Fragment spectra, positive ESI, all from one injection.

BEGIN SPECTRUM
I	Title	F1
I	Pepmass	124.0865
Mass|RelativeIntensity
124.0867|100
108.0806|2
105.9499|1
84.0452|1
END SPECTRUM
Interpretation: Ion formula C6H10N3+; adduct and structure open. This scan alone may not settle the call. tR 536 s.

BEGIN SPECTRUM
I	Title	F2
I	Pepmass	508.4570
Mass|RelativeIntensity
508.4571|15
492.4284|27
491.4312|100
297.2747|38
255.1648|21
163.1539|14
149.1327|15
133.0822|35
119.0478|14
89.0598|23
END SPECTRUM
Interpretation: Best ion formula, uncertain: C28H62NO6+. tR 537 s.

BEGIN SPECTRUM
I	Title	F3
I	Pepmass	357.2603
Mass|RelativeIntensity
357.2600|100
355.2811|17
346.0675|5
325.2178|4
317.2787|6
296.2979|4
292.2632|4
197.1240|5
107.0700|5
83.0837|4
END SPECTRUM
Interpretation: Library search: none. No confident formula. Low-mass fragments fit 107.0700 C4H11O3+. tR 539 s.

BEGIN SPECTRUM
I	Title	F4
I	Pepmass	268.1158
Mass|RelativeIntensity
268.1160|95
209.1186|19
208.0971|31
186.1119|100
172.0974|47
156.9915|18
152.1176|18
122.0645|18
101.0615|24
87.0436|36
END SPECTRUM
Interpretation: Best ion formula, uncertain: C11H19NNaO5+. Likely class: Carboxylic acids and derivatives. (p = 0.57). tR 541 s.
Possible structures for C11H19NO5 [M+Na]+ (probability): CC(=O)OCCCN(CCOC(C)=O)C(C)=O (in silico) (11%) | other (89%)
Peaks: 268.1160 C11H19NNaO5+ (precursor) | 208.0971 C11H14NO3+ (loss of H5NaO2) | 186.1119 C9H16NO3+ (loss of C2H3NaO2) | 172.0974 C8H14NO3+ (loss of C3H5NaO2) | 87.0436 C4H7O2+ (loss of C7H12NNaO3)

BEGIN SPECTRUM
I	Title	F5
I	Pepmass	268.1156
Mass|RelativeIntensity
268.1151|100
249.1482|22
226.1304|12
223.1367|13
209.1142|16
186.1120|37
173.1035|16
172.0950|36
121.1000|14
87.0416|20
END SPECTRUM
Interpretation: Best ion formula, uncertain: C11H19NNaO5+. This scan alone may not settle the call. tR 544 s.

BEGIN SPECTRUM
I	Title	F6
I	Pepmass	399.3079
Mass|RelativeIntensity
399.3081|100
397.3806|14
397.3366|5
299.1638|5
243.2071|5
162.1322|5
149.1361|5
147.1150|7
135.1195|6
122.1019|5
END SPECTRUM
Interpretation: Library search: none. No confident formula. tR 544 s.

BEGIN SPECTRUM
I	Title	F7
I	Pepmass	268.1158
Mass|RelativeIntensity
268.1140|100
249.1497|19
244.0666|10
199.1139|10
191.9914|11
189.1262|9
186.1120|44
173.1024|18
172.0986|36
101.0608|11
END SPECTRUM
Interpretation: Best ion formula, uncertain: C11H19NNaO5+. This scan alone may not settle the call. tR 545 s.

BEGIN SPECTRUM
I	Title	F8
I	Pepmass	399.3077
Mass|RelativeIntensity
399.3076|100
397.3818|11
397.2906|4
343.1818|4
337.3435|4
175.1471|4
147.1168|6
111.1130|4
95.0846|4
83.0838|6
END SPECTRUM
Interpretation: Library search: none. No confident formula. Low-mass fragments fit 147.1168 C11H15+. tR 545 s.

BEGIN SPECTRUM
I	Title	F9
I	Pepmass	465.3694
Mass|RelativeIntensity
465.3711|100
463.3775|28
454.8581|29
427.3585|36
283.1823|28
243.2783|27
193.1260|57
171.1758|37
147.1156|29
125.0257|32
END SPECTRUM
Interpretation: Best ion formula, uncertain: C27H49N2O4+. Much of the strong signal is not assigned to this ion. tR 545 s.

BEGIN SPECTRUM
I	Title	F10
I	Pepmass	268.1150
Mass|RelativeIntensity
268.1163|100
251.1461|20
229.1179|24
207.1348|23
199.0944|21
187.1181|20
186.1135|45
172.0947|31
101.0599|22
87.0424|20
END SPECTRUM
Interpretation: Best ion formula, uncertain: C11H19NNaO5+. This scan alone may not settle the call. tR 546 s.

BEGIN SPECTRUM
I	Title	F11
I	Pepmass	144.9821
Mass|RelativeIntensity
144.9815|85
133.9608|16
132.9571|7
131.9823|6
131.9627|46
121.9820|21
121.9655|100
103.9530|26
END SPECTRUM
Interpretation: Reads as inorganic or metal-containing ion. (p = 0.80). tR 546 s.

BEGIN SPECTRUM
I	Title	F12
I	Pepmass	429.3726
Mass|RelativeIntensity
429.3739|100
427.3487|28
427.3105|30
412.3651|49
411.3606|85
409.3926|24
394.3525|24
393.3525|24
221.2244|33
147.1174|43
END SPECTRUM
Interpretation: Ion formula C29H49O2+; adduct and structure open. tR 546 s.

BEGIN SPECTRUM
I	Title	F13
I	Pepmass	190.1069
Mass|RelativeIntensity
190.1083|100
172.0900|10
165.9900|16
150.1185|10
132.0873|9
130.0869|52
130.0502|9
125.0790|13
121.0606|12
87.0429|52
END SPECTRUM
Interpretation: Best ion formula, uncertain: C8H16NO4+. tR 549 s.

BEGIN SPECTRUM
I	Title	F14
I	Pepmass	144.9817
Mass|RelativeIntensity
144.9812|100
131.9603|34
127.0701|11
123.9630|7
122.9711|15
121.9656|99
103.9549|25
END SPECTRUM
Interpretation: Reads as inorganic or metal-containing ion. (p = 0.80). tR 550 s.

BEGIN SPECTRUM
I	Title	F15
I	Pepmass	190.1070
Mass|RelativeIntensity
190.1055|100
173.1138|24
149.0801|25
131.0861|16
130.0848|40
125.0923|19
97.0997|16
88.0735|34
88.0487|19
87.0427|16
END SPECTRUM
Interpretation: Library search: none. No confident formula. Mass differences fit C2H4O2 to 130.0848. tR 551 s.

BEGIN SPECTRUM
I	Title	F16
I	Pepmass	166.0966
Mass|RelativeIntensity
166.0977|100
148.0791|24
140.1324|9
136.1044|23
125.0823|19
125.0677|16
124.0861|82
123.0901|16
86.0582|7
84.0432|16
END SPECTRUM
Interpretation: Best ion formula, uncertain: C8H12N3O+. This scan alone may not settle the call. tR 552 s.

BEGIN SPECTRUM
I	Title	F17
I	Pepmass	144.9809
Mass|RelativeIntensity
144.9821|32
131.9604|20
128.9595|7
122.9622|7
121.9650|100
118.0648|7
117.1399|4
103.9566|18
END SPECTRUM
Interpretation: Reads as inorganic or metal-containing ion. (p = 0.80). tR 553 s.

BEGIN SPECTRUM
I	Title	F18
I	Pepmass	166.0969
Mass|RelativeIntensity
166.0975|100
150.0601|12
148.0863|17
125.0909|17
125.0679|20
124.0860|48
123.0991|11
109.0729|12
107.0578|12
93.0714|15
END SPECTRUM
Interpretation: Best ion formula, uncertain: C8H12N3O+. This scan alone may not settle the call. tR 556 s.

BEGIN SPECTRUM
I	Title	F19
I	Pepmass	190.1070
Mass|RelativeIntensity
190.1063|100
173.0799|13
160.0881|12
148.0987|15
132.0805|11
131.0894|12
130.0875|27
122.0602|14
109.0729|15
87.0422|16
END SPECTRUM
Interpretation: Best ion formula, uncertain: C8H16NO4+. tR 556 s.

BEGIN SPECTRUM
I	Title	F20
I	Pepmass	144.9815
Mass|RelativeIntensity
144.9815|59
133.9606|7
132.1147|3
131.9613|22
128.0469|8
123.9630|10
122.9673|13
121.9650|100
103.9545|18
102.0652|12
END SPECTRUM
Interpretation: Reads as inorganic or metal-containing ion. (p = 0.80). tR 560 s.

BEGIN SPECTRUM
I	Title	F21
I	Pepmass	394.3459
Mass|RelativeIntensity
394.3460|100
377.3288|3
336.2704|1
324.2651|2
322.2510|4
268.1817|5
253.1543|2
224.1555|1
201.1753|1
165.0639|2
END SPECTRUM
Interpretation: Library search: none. No confident formula. tR 561 s.

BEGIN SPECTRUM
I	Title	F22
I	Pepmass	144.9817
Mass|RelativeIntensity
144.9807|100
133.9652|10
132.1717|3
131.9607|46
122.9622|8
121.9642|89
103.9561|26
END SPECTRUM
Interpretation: Reads as inorganic or metal-containing ion. (p = 0.80). tR 561 s.

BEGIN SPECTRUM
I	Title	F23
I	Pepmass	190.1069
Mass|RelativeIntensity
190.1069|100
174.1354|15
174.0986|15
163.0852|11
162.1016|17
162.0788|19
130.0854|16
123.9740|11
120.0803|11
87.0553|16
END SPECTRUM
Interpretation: Best ion formula, uncertain: C8H16NO4+. This scan alone may not settle the call. tR 562 s.

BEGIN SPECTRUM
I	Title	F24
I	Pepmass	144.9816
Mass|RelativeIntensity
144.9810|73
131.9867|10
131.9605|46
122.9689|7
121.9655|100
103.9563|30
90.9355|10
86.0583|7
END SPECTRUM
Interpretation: Reads as iron adduct ion (FeC3H7NO2+). (p = 0.95). tR 563 s.

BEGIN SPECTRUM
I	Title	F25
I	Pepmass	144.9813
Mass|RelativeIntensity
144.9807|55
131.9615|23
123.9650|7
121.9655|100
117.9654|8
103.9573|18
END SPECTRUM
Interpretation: Reads as inorganic or metal-containing ion. (p = 0.80). tR 565 s.

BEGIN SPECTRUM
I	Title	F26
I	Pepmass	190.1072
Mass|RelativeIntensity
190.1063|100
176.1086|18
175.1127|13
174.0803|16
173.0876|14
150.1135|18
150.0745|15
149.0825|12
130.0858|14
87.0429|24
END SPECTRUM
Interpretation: Ion formula C8H16NO4+; adduct and structure open. This scan alone may not settle the call. tR 567 s.

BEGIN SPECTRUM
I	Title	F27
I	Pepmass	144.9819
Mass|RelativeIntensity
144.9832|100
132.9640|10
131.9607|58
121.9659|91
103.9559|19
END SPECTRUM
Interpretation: Reads as iron adduct ion (FeC3H7NO2+). (p = 0.95). tR 568 s.

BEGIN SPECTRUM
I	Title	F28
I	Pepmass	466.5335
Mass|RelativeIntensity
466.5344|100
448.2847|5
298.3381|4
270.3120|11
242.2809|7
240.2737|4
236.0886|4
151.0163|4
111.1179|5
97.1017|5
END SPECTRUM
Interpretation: Best ion formula, uncertain: C32H68N+. This scan alone may not settle the call. tR 569 s.

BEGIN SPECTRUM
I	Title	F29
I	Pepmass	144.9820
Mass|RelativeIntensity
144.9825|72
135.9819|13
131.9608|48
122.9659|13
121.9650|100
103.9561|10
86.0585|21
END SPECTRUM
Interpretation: Reads as iron adduct ion (FeC3H7NO2+). (p = 0.95). tR 570 s.

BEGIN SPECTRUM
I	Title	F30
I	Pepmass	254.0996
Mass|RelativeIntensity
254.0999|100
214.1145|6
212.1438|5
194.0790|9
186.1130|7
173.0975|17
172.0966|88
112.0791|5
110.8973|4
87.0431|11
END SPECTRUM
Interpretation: C10H17NNaO5+; most likely C10H17NO5 as [M+Na]+. No structure assigned. Likely class: Carboxylic acids and derivatives. (p = 0.87). tR 571 s.
Possible structures for C10H17NO5 [M+Na]+ (probability): 2-[acetyl(2-acetyloxyethyl)amino]ethyl acetate, CC(=O)OCCN(CCOC(C)=O)C(C)=O (42%) | (2-acetamido-3-acetyloxybutyl) acetate, CC(=O)NC(COC(C)=O)C(C)OC(C)=O (4%) | CC(=O)OCC(COC(C)=O)N(C)C(C)=O (in silico) (3%) | other (51%)
Peaks: 254.0999 C10H17NNaO5+ (precursor) | 194.0790 C8H13NNaO3+ (loss of C2H4O2) | 186.1130 C9H16NO3+ (loss of CHNaO2) | 172.0966 C8H14NO3+ (loss of C2H3NaO2) | 87.0431 C4H7O2+ (loss of C6H10NNaO3)

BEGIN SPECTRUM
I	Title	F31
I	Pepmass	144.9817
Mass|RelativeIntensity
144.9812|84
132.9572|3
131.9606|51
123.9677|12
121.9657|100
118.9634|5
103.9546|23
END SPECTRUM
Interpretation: Reads as inorganic or metal-containing ion. (p = 0.80). tR 574 s.

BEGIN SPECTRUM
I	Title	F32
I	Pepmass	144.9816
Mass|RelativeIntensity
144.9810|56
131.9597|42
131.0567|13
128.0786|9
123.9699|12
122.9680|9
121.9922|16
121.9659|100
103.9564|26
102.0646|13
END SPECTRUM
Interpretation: Reads as iron adduct ion (FeC3H7NO2+). (p = 0.95). tR 576 s.

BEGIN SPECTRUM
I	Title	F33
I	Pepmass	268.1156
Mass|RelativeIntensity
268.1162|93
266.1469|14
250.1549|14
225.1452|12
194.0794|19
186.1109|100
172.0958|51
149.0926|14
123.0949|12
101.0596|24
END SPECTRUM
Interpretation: C11H19NNaO5+; most likely C11H19NO5 as [M+Na]+. No structure assigned. This scan alone may not settle the call. (p = 0.73). tR 578 s.
Peaks: 268.1162 C11H19NNaO5+ (precursor) | 194.0794 C8H13NNaO3+ (loss of C3H6O2) | 186.1109 C7H17NNaO3+ (loss of C4H2O2) | 172.0958 C8H14NO3+ (loss of C3H5NaO2) | 101.0596 C5H9O2+ (loss of C6H10NNaO3)

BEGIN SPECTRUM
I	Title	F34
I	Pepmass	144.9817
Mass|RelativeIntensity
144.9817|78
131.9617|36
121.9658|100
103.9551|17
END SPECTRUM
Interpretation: Reads as inorganic or metal-containing ion. (p = 0.80). tR 578 s.

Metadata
Listed for the study as a whole: Homo sapiens, environmental samples
Mass spectrometer: maXis
Preparation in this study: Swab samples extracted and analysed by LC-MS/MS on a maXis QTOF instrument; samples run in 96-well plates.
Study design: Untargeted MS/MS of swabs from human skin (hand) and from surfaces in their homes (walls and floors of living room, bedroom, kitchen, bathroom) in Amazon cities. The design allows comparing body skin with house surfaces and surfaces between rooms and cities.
Material: house wall surface
Title: Amazon skin and environmental samples
Keywords: Amazon, skin, environment
